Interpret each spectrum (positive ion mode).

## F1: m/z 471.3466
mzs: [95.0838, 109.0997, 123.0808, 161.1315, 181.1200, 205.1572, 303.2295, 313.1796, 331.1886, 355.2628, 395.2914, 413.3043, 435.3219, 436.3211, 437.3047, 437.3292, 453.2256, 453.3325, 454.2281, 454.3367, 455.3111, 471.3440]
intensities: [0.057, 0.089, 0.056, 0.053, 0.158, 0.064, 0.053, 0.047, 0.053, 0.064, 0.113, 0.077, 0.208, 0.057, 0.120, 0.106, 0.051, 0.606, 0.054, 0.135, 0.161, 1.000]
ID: Likely formula C30H46O4 ([M+H]+, ion C30H47O4+). Estimated probability 0.71. Eluted at 6.3 min.
Peak formulas, by exact mass: 95.0838: C7H11+; 109.0997: C8H13+; 123.0808: C8H11O+; 181.1200: C11H17O2+; 205.1572: C14H21O+; 303.2295: C20H31O2+; 313.1796: C20H25O3+; 331.1886: C20H27O4+; 355.2628: C24H35O2+; 395.2914: C27H39O2+ (loss of C3H8O2); 413.3043: C27H41O3+ (loss of C3H6O); 435.3219: C30H43O2+ (loss of 2 H2O); 437.3047: C29H41O3+ (loss of CH6O); 453.3325: C30H45O3+ (loss of H2O); 455.3111: C29H43O4+ (loss of CH4); 471.3440: C30H47O4+ precursor

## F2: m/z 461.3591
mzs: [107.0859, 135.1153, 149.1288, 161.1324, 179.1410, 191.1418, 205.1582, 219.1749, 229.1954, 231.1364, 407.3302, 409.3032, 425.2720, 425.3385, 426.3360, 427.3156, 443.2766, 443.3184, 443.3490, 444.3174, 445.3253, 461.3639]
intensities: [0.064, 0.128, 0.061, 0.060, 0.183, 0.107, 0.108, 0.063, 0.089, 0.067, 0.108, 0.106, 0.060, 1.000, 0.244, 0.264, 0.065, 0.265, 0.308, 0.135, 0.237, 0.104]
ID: Ion formula probably C29H49O4+. This ion alone may not settle the call. Estimated probability 0.61. Eluted at 6.3 min.
Peak formulas, by exact mass: 107.0859: C8H11+; 135.1153: C10H15+; 179.1410: C12H19O+; 191.1418: C13H19O+; 205.1582: C14H21O+; 219.1749: C15H23O+; 229.1954: C17H25+; 231.1364: C15H19O2+; 407.3302: C29H43O+ (loss of 3 H2O); 425.3385: C29H45O2+ (loss of 2 H2O); 427.3156: C28H43O3+ (loss of CH6O); 443.3490: C29H47O3+ (loss of H2O); 445.3253: C28H45O4+ (loss of CH4); 461.3639: C29H49O4+ precursor

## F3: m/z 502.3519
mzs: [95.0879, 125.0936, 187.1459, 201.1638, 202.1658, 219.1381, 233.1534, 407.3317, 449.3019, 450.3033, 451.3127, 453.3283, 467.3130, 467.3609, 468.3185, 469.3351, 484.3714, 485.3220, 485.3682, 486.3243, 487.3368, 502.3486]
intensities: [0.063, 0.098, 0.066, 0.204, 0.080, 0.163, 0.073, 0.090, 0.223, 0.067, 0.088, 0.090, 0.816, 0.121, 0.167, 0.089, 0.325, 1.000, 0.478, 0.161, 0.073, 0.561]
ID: Ion formula probably C30H48NO5+. Estimated probability 0.59. Eluted at 6.3 min.
Peak formulas, by exact mass: 187.1459: C14H19+; 201.1638: C15H21+; 219.1381: C14H19O2+; 233.1534: C15H21O2+; 407.3317: C29H43O+ (loss of CH5NO4); 449.3019: C30H41O3+ (loss of 2 H2O + NH3); 467.3130: C30H43O4+ (loss of H2O + NH3); 485.3220: C30H45O5+ (loss of NH3); 502.3486: C30H48NO5+ precursor

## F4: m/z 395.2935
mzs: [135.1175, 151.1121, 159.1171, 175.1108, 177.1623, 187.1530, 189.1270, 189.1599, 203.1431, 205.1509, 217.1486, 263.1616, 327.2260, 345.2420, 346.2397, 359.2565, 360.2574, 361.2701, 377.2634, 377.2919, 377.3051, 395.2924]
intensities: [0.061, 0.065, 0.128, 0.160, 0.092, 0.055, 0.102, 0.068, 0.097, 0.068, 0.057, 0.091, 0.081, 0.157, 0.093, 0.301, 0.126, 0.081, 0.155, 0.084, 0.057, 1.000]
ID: Ion formula probably C27H39O2+. This scan alone may not settle the call. Eluted at 6.4 min.

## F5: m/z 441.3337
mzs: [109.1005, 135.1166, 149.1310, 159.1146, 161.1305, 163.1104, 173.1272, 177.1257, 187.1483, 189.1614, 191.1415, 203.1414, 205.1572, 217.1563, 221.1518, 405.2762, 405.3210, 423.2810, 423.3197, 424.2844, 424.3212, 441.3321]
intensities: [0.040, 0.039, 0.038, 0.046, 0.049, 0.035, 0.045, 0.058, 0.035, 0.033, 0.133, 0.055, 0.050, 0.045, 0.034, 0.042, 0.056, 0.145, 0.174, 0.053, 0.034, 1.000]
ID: Ion formula probably C29H45O3+. This scan alone may not settle the call. Estimated probability 0.84. Eluted at 6.4 min.
Peak formulas, by exact mass: 109.1005: C8H13+; 135.1166: C10H15+; 159.1146: C12H15+; 163.1104: C11H15O+; 177.1257: C12H17O+; 187.1483: C14H19+; 191.1415: C13H19O+; 203.1414: C14H19O+; 205.1572: C14H21O+; 217.1563: C15H21O+; 221.1518: C14H21O2+; 441.3321: C29H45O3+ precursor

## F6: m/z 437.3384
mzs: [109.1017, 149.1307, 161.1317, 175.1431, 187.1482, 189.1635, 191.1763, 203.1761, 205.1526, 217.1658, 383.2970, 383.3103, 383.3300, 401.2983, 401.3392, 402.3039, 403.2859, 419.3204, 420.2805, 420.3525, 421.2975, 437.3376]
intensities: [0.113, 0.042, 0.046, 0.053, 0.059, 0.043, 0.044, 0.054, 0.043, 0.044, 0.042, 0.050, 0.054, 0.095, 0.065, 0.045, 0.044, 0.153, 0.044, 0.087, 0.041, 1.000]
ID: Ion formula probably C30H45O2+. This ion alone may not settle the call. Eluted at 6.4 min.

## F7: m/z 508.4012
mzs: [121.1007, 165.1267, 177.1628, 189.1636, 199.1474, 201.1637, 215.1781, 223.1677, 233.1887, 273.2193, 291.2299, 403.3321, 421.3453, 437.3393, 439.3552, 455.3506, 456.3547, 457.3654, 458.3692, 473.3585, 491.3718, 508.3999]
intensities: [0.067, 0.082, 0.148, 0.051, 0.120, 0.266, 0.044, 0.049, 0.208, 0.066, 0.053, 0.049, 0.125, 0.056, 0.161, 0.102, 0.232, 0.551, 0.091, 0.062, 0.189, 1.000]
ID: Likely formula C30H50O5 ([M+NH4]+, ion C30H54NO5+). Estimated probability 0.93. Eluted at 6.4 min.
Peak formulas, by exact mass: 165.1267: C11H17O+; 199.1474: C15H19+; 201.1637: C15H21+; 215.1781: C16H23+; 223.1677: C14H23O2+; 233.1887: C16H25O+; 273.2193: C19H29O+; 291.2299: C19H31O2+; 437.3393: C30H45O2+ (loss of H9NO3); 455.3506: C30H47O3+ (loss of 2 H2O + NH3); 473.3585: C30H49O4+ (loss of H2O + NH3); 491.3718: C30H51O5+ (loss of NH3); 508.3999: C30H54NO5+ precursor

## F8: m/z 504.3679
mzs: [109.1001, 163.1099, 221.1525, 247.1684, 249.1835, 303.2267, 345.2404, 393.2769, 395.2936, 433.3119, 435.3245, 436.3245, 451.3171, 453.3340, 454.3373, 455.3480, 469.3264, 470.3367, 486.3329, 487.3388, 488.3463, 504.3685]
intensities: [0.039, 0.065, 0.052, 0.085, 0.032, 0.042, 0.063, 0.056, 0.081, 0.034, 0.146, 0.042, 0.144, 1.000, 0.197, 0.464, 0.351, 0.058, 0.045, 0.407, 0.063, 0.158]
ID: Ion formula probably C30H50NO5+. This scan alone may not settle the call. Eluted at 6.4 min.

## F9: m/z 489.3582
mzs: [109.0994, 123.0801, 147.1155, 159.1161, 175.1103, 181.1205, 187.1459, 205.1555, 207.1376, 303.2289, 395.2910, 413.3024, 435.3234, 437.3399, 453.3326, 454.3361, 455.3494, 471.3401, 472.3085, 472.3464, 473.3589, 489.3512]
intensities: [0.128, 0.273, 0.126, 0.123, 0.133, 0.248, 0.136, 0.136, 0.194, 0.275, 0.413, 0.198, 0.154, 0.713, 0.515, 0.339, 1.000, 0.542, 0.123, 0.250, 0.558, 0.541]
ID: Ion formula C30H49O5+; adduct and structure open. Estimated probability 0.91. Eluted at 6.5 min.
Peak formulas, by exact mass: 109.0994: C8H13+; 123.0801: C8H11O+; 147.1155: C11H15+; 159.1161: C12H15+; 175.1103: C12H15O+; 181.1205: C11H17O2+; 187.1459: C14H19+; 207.1376: C13H19O2+; 303.2289: C20H31O2+; 395.2910: C27H39O2+ (loss of C3H10O3); 413.3024: C27H41O3+ (loss of C3H8O2); 435.3234: C30H43O2+ (loss of 3 H2O); 453.3326: C30H45O3+ (loss of 2 H2O); 489.3512: C30H49O5+ precursor

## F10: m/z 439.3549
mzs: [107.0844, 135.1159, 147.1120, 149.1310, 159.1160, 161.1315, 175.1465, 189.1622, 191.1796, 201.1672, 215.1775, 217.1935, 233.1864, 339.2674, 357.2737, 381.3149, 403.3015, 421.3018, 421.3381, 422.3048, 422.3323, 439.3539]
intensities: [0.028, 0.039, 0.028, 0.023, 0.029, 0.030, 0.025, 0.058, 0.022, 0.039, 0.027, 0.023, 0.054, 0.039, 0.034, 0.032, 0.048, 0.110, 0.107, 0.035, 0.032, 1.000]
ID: Ion formula C30H47O2+; adduct and structure open. This scan alone may not settle the call. Eluted at 6.5 min.

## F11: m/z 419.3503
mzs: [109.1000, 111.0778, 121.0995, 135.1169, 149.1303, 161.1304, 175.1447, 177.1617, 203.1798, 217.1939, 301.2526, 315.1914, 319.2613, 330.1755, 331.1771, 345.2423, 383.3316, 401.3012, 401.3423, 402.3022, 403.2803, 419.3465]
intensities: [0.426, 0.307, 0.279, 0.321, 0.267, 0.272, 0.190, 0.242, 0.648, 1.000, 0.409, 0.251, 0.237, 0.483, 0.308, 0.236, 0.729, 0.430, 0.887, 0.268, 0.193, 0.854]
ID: Ion formula C27H47O3+; adduct and structure open. This scan alone may not settle the call. Estimated probability 0.92. Eluted at 6.5 min.
Peak formulas, by exact mass: 109.1000: C8H13+; 135.1169: C10H15+; 301.2526: C21H33O+; 319.2613: C21H35O2+; 383.3316: C27H43O+ (loss of 2 H2O); 401.3423: C27H45O2+ (loss of H2O); 419.3465: C27H47O3+ precursor

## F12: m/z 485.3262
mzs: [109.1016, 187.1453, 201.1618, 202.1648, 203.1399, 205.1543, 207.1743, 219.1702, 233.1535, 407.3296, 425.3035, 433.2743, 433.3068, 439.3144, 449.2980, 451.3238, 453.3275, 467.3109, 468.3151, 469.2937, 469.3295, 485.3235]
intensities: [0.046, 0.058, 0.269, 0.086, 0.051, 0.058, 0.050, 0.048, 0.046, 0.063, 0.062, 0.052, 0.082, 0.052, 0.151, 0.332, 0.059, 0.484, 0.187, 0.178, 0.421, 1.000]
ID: Ion formula probably C30H45O5+. Eluted at 6.5 min.

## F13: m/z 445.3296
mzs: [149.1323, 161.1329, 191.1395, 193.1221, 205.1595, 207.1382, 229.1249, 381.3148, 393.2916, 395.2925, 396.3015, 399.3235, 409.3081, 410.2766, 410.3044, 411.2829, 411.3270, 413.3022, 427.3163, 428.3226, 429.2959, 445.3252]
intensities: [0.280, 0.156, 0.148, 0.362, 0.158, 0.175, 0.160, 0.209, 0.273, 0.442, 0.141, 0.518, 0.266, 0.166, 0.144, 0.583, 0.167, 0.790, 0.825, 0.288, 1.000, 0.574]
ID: Ion formula probably C28H45O4+. This scan alone may not settle the call. Estimated probability 0.88. Eluted at 6.5 min.
Peak formulas, by exact mass: 193.1221: C12H17O2+; 205.1595: C14H21O+; 207.1382: C13H19O2+; 381.3148: C27H41O+ (loss of CH2O2 + H2O); 395.2925: C27H39O2+ (loss of CH6O2); 399.3235: C27H43O2+ (loss of CH2O2); 409.3081: C28H41O2+ (loss of 2 H2O); 413.3022: C27H41O3+ (loss of CH4O); 427.3163: C28H43O3+ (loss of H2O); 429.2959: C27H41O4+ (loss of CH4); 445.3252: C28H45O4+ precursor

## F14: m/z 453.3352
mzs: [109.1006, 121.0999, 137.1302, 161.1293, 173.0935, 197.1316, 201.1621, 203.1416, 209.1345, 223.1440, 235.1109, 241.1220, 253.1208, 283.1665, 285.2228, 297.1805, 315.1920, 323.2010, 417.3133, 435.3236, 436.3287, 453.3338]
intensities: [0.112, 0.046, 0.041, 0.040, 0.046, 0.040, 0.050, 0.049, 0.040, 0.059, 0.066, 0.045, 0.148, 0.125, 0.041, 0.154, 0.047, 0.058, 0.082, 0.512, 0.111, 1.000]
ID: Ion formula probably C30H45O3+. Estimated probability 0.83. Eluted at 6.6 min.
Peak formulas, by exact mass: 109.1006: C8H13+; 197.1316: C15H17+; 201.1621: C15H21+; 203.1416: C14H19O+; 209.1345: C16H17+; 235.1109: C17H15O+; 241.1220: C16H17O2+; 253.1208: C17H17O2+; 283.1665: C19H23O2+; 285.2228: C20H29O+; 315.1920: C20H27O3+; 323.2010: C22H27O2+; 417.3133: C30H41O+ (loss of 2 H2O); 435.3236: C30H43O2+ (loss of H2O); 453.3338: C30H45O3+ precursor

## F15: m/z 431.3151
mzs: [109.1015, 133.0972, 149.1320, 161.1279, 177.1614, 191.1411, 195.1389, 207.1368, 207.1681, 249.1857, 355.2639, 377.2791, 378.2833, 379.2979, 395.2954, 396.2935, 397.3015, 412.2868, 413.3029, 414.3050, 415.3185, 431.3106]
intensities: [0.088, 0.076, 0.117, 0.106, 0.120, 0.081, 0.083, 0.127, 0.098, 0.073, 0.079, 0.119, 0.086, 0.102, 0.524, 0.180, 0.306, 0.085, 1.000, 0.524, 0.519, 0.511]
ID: Ion formula probably C27H43O4+. Estimated probability 0.87. Eluted at 6.6 min.
Peak formulas, by exact mass: 109.1015: C8H13+; 191.1411: C13H19O+; 195.1389: C12H19O2+; 207.1368: C13H19O2+; 249.1857: C16H25O2+; 355.2639: C24H35O2+ (loss of C3H8O2); 377.2791: C27H37O+ (loss of 3 H2O); 395.2954: C27H39O2+ (loss of 2 H2O); 413.3029: C27H41O3+ (loss of H2O); 431.3106: C27H43O4+ precursor

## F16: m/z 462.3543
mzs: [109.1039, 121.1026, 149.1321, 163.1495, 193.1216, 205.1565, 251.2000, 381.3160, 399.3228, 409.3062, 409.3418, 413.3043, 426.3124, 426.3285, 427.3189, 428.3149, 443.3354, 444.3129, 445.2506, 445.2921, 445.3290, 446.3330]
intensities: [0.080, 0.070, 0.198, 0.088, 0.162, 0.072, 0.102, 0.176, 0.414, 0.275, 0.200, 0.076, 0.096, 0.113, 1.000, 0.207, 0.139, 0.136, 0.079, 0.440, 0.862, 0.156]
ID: Mass differences fit NH3 to 445.3290, H2O + NH3 to 427.3189. By mass alone: 163.1495 C12H19+. No formula scored well. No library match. Eluted at 6.6 min.

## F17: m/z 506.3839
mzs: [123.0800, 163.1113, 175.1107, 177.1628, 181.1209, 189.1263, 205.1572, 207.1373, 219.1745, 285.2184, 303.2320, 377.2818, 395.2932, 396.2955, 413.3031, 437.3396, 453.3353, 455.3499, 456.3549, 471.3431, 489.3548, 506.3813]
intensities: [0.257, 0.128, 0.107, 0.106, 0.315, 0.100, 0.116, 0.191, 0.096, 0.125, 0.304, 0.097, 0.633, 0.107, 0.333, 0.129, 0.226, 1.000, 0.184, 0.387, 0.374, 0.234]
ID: Likely formula C30H48O5 ([M+NH4]+, ion C30H52NO5+). Estimated probability 0.89. Eluted at 6.6 min.
Peak formulas, by exact mass: 123.0800: C8H11O+; 163.1113: C11H15O+; 175.1107: C12H15O+; 181.1209: C11H17O2+; 189.1263: C13H17O+; 205.1572: C14H21O+; 207.1373: C13H19O2+; 219.1745: C15H23O+; 285.2184: C20H29O+; 303.2320: C20H31O2+; 377.2818: C27H37O+; 395.2932: C27H39O2+; 413.3031: C27H41O3+ (loss of C3H11NO2); 453.3353: C30H45O3+ (loss of 2 H2O + NH3); 471.3431: C30H47O4+ (loss of H2O + NH3); 489.3548: C30H49O5+ (loss of NH3); 506.3813: C30H52NO5+ precursor

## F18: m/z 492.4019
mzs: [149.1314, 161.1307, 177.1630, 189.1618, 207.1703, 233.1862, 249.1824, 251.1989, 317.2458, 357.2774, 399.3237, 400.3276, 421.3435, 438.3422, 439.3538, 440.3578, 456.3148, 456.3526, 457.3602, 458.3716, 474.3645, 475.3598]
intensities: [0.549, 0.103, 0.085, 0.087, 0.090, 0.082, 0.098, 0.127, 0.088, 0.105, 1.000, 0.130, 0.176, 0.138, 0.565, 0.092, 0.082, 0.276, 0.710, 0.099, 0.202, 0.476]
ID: Likely formula C30H50O4 ([M+NH4]+, ion C30H54NO4+). Estimated probability 0.79. Eluted at 6.7 min.
Peak formulas, by exact mass: 249.1824: C16H25O2+; 251.1989: C16H27O2+; 317.2458: C21H33O2+; 399.3237: C27H43O2+ (loss of C3H11NO2); 421.3435: C30H45O+ (loss of H9NO3); 439.3538: C30H47O2+ (loss of 2 H2O + NH3)

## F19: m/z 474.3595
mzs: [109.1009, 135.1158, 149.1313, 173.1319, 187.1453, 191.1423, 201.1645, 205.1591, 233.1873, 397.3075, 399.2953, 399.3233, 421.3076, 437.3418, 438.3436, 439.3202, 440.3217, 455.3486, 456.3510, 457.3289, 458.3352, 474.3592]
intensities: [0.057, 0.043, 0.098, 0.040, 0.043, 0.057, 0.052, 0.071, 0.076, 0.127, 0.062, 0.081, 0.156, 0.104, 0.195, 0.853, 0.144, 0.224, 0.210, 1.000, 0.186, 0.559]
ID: Ion formula probably C29H48NO4+. Estimated probability 0.78. Eluted at 6.7 min.
Peak formulas, by exact mass: 109.1009: C8H13+; 135.1158: C10H15+; 173.1319: C13H17+; 191.1423: C13H19O+; 201.1645: C15H21+; 205.1591: C14H21O+; 233.1873: C16H25O+; 397.3075: C27H41O2+ (loss of C2H7NO2); 399.3233: C27H43O2+ (loss of C2H5NO2); 421.3076: C29H41O2+ (loss of 2 H2O + NH3); 439.3202: C29H43O3+ (loss of H2O + NH3); 456.3510: C29H46NO3+ (loss of H2O); 457.3289: C29H45O4+ (loss of NH3); 474.3592: C29H48NO4+ precursor

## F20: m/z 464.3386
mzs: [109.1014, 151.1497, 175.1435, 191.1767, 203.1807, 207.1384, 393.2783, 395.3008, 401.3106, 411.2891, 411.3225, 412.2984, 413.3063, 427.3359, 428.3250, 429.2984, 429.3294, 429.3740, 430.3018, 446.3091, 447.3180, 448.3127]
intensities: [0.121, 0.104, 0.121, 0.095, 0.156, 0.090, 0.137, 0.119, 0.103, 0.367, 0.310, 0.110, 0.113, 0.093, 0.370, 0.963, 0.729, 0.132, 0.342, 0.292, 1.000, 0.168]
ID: Ion formula probably C27H46NO5+. Eluted at 6.7 min.

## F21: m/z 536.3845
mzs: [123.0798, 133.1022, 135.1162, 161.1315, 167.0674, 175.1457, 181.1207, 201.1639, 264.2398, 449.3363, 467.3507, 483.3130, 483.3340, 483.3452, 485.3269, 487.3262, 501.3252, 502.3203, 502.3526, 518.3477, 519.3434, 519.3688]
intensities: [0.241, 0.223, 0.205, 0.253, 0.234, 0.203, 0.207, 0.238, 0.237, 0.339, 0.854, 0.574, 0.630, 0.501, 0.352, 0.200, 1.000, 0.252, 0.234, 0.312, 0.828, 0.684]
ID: No formula scored well. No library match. Eluted at 6.7 min.

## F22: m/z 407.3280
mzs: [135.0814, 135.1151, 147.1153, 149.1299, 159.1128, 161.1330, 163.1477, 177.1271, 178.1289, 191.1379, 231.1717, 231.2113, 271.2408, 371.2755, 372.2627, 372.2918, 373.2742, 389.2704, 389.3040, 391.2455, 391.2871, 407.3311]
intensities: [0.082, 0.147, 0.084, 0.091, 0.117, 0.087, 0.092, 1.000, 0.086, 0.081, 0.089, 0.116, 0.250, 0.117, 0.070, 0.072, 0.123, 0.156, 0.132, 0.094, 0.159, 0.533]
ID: Ion formula probably C29H43O+. Estimated probability 0.72. Eluted at 6.7 min.
Peak formulas, by exact mass: 135.0814: C9H11O+; 135.1151: C10H15+; 147.1153: C11H15+; 163.1477: C12H19+; 177.1271: C12H17O+; 231.1717: C16H23O+; 231.2113: C17H27+; 271.2408: C20H31+; 407.3311: C29H43O+ precursor

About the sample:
Organism: Euphorbia platyclada
Instrument: Maxis II q-TOF
Preparation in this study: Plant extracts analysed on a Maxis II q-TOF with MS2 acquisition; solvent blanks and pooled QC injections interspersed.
Dataset: Various plant parts
Tags: Euphorbia, LC-MS
